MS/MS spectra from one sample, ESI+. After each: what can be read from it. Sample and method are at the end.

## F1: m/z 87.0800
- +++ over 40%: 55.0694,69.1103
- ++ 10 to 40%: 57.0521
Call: Tentative composition C5H11O+. This scan alone may not settle the call. Some main peaks are unassigned, so the spectrum may be mixed. Retention time: 14.0 min.

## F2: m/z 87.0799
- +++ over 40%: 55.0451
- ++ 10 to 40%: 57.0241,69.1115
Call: The ion is C5H11O+. This scan alone may not settle the call. Some main peaks are unassigned, so the spectrum may be mixed. Retention time: 13.3 min.

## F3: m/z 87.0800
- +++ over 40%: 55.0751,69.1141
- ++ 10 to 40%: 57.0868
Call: The ion is C5H11O+. This scan alone may not settle the call. Some main peaks are unassigned, so the spectrum may be mixed. Retention time: 14.1 min.

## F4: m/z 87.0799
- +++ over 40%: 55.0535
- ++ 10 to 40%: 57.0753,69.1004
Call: Likely formula C5H10O ([M+H]+, ion C5H11O+). Retention time: 13.8 min.
Structure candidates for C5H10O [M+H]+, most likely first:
  Isovaleraldehyde, CC(C)CC=O 13%
  Pentanal, CCCCC=O 9%
  2-methylbutanal, CCC(C)C=O 7%
  not listed 71%
Peak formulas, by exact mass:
  55.0535: C4H7+ loss of CH4O

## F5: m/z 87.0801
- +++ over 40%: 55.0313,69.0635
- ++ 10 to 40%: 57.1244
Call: The ion is C5H11O+. This scan alone may not settle the call. Some main peaks are unassigned, so the spectrum may be mixed. Retention time: 14.2 min.

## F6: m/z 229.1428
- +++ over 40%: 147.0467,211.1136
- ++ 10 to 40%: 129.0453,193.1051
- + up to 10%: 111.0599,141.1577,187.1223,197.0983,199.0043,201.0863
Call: Tentative composition C12H21O4+. This scan alone may not settle the call. Some main peaks are unassigned, so the spectrum may be mixed. Retention time: 14.4 min.

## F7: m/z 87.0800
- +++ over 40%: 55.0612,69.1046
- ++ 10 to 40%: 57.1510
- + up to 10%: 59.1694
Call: The ion is C5H11O+. This scan alone may not settle the call. Some main peaks are unassigned, so the spectrum may be mixed. Retention time: 14.0 min.

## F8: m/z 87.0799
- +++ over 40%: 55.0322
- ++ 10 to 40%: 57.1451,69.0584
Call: Tentative composition C5H11O+. This scan alone may not settle the call. Some main peaks are unassigned, so the spectrum may be mixed. Retention time: 13.6 min.

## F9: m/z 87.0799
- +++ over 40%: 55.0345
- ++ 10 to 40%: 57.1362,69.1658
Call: The ion is C5H11O+. This scan alone may not settle the call. Some main peaks are unassigned, so the spectrum may be mixed. Retention time: 13.5 min.

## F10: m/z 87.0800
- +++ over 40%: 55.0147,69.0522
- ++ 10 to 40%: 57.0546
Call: Tentative composition C5H11O+. This scan alone may not settle the call. Some main peaks are unassigned, so the spectrum may be mixed. Retention time: 14.0 min.

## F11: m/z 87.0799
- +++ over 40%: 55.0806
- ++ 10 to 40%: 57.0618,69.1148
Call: The ion is C5H11O+. This scan alone may not settle the call. Some main peaks are unassigned, so the spectrum may be mixed. Retention time: 13.3 min.

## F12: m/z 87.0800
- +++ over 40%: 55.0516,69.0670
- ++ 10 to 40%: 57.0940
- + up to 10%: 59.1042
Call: The ion is C5H11O+. This scan alone may not settle the call. Some main peaks are unassigned, so the spectrum may be mixed. Retention time: 14.2 min.

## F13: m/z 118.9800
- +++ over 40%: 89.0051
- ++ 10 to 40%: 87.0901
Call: Reads as inorganic or metal-containing ion. This scan alone may not settle the call. Retention time: 13.3 min.

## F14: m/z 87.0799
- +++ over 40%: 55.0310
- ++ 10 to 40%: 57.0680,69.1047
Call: The ion is C5H11O+. This scan alone may not settle the call. Some main peaks are unassigned, so the spectrum may be mixed. Retention time: 13.4 min.

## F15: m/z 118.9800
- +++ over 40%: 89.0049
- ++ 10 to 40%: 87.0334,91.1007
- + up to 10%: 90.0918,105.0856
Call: Reads as inorganic or metal-containing ion. This scan alone may not settle the call. Retention time: 14.7 min.

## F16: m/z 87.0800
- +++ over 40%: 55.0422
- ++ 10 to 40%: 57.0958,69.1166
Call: Tentative composition C5H11O+. This scan alone may not settle the call. Some main peaks are unassigned, so the spectrum may be mixed. Retention time: 13.8 min.

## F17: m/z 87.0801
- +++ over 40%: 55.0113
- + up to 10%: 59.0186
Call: Tentative composition C5H11O+. Some main peaks are unassigned, so the spectrum may be mixed. Retention time: 14.3 min.

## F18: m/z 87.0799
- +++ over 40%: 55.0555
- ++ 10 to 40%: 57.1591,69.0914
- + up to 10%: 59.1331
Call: Likely formula C5H10O ([M+H]+, ion C5H11O+). This scan alone may not settle the call. Retention time: 13.7 min.
Structure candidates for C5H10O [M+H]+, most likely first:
  2-Pentanone, CCCC(C)=O 30%
  2-methylbutanal, CCC(C)C=O 3%
  not listed 67%
Peak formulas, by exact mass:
  55.0555: C4H7+ loss of CH4O

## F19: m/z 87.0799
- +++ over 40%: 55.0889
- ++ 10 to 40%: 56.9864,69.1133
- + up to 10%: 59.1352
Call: Tentative composition C5H11O+. Some main peaks are unassigned, so the spectrum may be mixed. Retention time: 13.6 min.

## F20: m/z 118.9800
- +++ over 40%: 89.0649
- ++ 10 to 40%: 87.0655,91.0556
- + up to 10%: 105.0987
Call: Reads as inorganic or metal-containing ion. This scan alone may not settle the call. Retention time: 14.0 min.

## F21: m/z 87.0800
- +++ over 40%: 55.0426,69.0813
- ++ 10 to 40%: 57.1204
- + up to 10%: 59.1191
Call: The ion is C5H11O+. This scan alone may not settle the call. Some main peaks are unassigned, so the spectrum may be mixed. Retention time: 14.2 min.

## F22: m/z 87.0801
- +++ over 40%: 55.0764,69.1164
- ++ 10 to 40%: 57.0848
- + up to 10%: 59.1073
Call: Tentative composition C5H11O+. Some main peaks are unassigned, so the spectrum may be mixed. Retention time: 14.2 min.

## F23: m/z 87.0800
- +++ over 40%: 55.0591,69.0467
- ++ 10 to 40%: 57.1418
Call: Tentative composition C5H11O+. This scan alone may not settle the call. Some main peaks are unassigned, so the spectrum may be mixed. Retention time: 14.0 min.

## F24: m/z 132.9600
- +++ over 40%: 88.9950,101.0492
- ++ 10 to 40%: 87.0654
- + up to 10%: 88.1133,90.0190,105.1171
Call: Reads as inorganic or metal-containing ion. This scan alone may not settle the call. Retention time: 14.7 min.

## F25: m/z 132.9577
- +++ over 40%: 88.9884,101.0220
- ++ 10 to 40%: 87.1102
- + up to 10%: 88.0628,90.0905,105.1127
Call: Reads as inorganic or metal-containing ion. This scan alone may not settle the call. Retention time: 14.2 min.

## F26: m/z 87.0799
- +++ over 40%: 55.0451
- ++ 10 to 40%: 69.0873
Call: Tentative composition C5H11O+. This scan alone may not settle the call. Some main peaks are unassigned, so the spectrum may be mixed. Retention time: 13.7 min.

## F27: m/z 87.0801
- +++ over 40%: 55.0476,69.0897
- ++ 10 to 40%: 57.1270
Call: Tentative composition C5H11O+. Some main peaks are unassigned, so the spectrum may be mixed. Retention time: 14.3 min.

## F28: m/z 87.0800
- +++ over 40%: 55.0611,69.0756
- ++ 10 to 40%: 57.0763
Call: The ion is C5H11O+. This scan alone may not settle the call. Some main peaks are unassigned, so the spectrum may be mixed. Retention time: 14.1 min.

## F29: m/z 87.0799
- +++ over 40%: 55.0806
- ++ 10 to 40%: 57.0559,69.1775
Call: Tentative composition C5H11O+. This scan alone may not settle the call. Some main peaks are unassigned, so the spectrum may be mixed. Retention time: 13.4 min.

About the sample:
Source: Homo sapiens
Instrument: LTQ Orbitrap Velos (Thermo Scientific)
Run details: material: maternal plasma
Study: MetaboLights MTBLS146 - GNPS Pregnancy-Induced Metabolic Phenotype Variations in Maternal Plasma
Keywords: Homo sapiens
Repository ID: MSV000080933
